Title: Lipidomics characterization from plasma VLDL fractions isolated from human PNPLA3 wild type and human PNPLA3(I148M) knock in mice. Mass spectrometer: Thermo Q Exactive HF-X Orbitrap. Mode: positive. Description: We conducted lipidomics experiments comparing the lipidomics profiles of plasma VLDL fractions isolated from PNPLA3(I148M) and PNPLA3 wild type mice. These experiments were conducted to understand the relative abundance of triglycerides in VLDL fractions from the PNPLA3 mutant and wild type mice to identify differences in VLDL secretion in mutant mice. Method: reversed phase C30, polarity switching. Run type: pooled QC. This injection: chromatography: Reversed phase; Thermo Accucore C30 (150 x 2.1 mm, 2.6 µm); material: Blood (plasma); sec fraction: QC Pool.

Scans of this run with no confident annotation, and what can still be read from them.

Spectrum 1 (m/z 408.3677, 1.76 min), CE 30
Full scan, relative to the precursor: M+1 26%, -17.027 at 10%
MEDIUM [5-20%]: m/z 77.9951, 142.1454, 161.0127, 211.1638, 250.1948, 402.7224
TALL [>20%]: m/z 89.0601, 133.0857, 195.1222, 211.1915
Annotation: Tentative composition C22H50NO5+.
Chance of each structure for C22H46O5 [M+NH4]+: 2-[2-[2-(2-tetradecoxyethoxy)ethoxy]ethoxy]ethanol, CCCCCCCCCCCCCCOCCOCCOCCOCCO 28%; something else 72%
Peaks: 195.1222: C8H19O5+

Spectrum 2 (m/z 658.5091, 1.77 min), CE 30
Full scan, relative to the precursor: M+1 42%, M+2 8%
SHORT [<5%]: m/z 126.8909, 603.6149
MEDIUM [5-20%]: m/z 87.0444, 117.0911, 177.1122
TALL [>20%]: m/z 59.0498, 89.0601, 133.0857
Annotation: C33H72NO11+; most likely C33H68O11 as [M+NH4]+. No structure assigned.
Chance of each structure for C33H68O11 [M+NH4]+: C13-Alcohol-10-ethoxylate, CCCCCCCCCCCCCOCCOCCOCCOCCOCCOCCOCCOCCOCCOCCO 15%; CCCCCCCCCCCC(C)OCCOCCOCCOCCOCCOCCOCCOCCOCCOCCO 15%; CC(C)CCCCCCCCCCOCCOCCOCCOCCOCCOCCOCCOCCOCCOCCO 5%; something else 65%
Peaks: 59.0498: C3H7O+; 87.0444: C4H7O2+; 89.0601: C4H9O2+; 117.0911: C6H13O2+; 133.0857: C6H13O3+; 177.1122: C8H17O4+

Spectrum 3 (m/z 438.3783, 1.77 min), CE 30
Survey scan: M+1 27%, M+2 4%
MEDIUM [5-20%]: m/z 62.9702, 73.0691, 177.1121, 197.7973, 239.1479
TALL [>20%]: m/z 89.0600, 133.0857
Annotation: C23H52NO6+; most likely C23H48O6 as [M+NH4]+. No structure assigned.
Chance of each structure for C23H48O6 [M+NH4]+: 2-[2-[2-[2-(2-tridecoxyethoxy)ethoxy]ethoxy]ethoxy]ethanol, CCCCCCCCCCCCCOCCOCCOCCOCCOCCO 13%; CCCCCCCCCCCC(C)OCCOCCOCCOCCOCCO (in silico) 8%; CCCCCCCC(CCCCC)OCCOCCOCCOCCOCCO 3%; something else 76%

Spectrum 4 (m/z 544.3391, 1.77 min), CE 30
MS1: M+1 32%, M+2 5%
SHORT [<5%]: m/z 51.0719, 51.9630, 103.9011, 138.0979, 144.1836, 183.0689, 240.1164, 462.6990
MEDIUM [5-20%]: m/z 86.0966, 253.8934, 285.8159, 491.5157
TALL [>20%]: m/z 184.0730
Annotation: Tentative composition C28H51NO7P+.
Peaks: 86.0966: C5H12N+; 184.0730: C5H15NO4P+

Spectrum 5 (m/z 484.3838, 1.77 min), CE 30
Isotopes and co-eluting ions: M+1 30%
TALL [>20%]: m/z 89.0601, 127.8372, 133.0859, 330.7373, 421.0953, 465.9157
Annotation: By mass alone: 133.0859 C6H13O3+, 89.0601 C4H9O2+.

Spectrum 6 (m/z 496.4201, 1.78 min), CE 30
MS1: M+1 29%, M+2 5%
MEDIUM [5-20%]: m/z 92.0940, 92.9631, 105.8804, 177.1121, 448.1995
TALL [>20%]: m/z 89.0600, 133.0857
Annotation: Tentatively 3,6,9,12,15,18-Hexaoxadotriacontan-1-ol, CCCCCCCCCCCCCCOCCOCCOCCOCCOCCOCCO or a related isomer (C26H54O7, [M+NH4]+). Likely class: Organooxygen compounds.
Chance of each structure for C26H54O7 [M+NH4]+: 3,6,9,12,15,18-Hexaoxadotriacontan-1-ol, CCCCCCCCCCCCCCOCCOCCOCCOCCOCCOCCO 28%; something else 72%

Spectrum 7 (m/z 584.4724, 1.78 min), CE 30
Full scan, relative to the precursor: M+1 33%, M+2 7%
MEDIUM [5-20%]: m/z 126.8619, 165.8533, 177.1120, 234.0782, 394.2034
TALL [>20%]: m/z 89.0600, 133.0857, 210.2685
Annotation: C30H66NO9+; most likely C30H62O9 as [M+NH4]+. No structure assigned.
Chance of each structure for C30H62O9 [M+NH4]+: CCCCCCCCCCCCCCOCCOCCOCCOCCOCCOCCOCCOCCO 43%; CCCCCCCOCCOCCOCCOCCOCCOCCOCCOCCOCCCCCCC 5%; CCCCCCCCOCCOCCOCCOCCOCCOCCOCCOCCOCCCCCC 5%; something else 47%
Peaks: 89.0600: C4H9O2+; 133.0857: C6H13O3+; 177.1120: C8H17O4+

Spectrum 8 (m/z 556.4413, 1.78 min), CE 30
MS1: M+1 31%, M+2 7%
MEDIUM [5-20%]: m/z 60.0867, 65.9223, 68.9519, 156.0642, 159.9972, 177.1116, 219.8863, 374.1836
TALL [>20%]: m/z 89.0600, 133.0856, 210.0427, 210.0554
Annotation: Tentatively Octaethylene glycol monododecyl ether, CCCCCCCCCCCCOCCOCCOCCOCCOCCOCCOCCOCCO or a related isomer (C28H58O9, [M+NH4]+). Likely class: Organooxygen compounds.
Chance of each structure for C28H58O9 [M+NH4]+: Octaethylene glycol monododecyl ether, CCCCCCCCCCCCOCCOCCOCCOCCOCCOCCOCCOCCO 42%; something else 58%
Peaks: 89.0600: C4H9O2+; 133.0856: C6H13O3+; 177.1116: C8H17O4+

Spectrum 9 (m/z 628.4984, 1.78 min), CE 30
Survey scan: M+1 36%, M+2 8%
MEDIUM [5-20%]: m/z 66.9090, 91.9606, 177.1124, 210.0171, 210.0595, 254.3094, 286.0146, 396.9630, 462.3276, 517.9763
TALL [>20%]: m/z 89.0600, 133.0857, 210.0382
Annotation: Tentatively CCCCCCCCCCCCCCOCCOCCOCCOCCOCCOCCOCCOCCOCCO or a related isomer (C32H66O10, [M+NH4]+). Likely class: Organooxygen compounds.
Chance of each structure for C32H66O10 [M+NH4]+: CCCCCCCCCCCCCCOCCOCCOCCOCCOCCOCCOCCOCCOCCO 36%; something else 64%
Peaks: 89.0600: C4H9O2+; 133.0857: C6H13O3+; 177.1124: C8H17O4+

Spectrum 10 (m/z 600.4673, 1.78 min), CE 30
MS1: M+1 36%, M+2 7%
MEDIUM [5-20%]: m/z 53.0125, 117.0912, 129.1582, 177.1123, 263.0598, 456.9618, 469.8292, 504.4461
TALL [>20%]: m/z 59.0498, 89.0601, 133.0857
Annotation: Likely Polidocanol, CCCCCCCCCCCCOCCOCCOCCOCCOCCOCCOCCOCCOCCO or a close isomer (C30H62O10, [M+NH4]+).
Chance of each structure for C30H62O10 [M+NH4]+: Polidocanol, CCCCCCCCCCCCOCCOCCOCCOCCOCCOCCOCCOCCOCCO 37%; something else 63%
Peaks: 59.0498: C3H7O+; 89.0601: C4H9O2+; 117.0912: C6H13O2+; 133.0857: C6H13O3+; 177.1123: C8H17O4+

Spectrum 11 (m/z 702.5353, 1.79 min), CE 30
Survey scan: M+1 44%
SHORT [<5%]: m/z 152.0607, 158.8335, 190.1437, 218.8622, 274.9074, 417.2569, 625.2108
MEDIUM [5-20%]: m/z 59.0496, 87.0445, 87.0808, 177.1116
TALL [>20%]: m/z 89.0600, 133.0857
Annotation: Tentative composition C35H76NO12+.
Chance of each structure for C35H72O12 [M+NH4]+: CCCCCCCCCCCCCOCCOCCOCCOCCOCCOCCOCCOCCOCCOCCOCCO 22%; something else 78%
Peaks: 59.0496: C3H7O+; 87.0445: C4H7O2+; 87.0808: C5H11O+; 89.0600: C4H9O2+; 133.0857: C6H13O3+; 177.1116: C8H17O4+; 190.1437: C9H20NO3+

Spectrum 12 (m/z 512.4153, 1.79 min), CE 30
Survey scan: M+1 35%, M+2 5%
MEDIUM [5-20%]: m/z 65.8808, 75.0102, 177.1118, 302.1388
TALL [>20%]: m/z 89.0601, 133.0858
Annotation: Tentatively Dodecylheptaglycol, CCCCCCCCCCCCOCCOCCOCCOCCOCCOCCOCCO or a related isomer (C26H54O8, [M+NH4]+).
Chance of each structure for C26H54O8 [M+NH4]+: Dodecylheptaglycol, CCCCCCCCCCCCOCCOCCOCCOCCOCCOCCOCCO 34%; something else 66%
Peaks: 89.0601: C4H9O2+; 133.0858: C6H13O3+; 177.1118: C8H17O4+

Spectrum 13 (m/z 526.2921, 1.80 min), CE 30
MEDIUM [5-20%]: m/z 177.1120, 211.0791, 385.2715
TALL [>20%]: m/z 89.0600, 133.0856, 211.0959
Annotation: By mass alone: 133.0856 C6H13O3+, 89.0600 C4H9O2+. The spectrum may be mixed.

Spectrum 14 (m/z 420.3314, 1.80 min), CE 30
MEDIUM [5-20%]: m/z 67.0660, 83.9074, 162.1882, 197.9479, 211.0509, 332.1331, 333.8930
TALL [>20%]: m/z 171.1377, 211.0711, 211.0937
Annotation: Tentative composition C22H46NO6+. Some main peaks are unassigned, so the spectrum may be mixed. The spectrum may be mixed.

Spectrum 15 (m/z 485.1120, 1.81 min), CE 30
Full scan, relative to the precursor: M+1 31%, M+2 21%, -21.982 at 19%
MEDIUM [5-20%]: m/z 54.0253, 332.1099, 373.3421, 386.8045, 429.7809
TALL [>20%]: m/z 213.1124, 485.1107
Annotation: Candidate ion formulas, none certain: C16H22N4NaO12+, score 0.13.
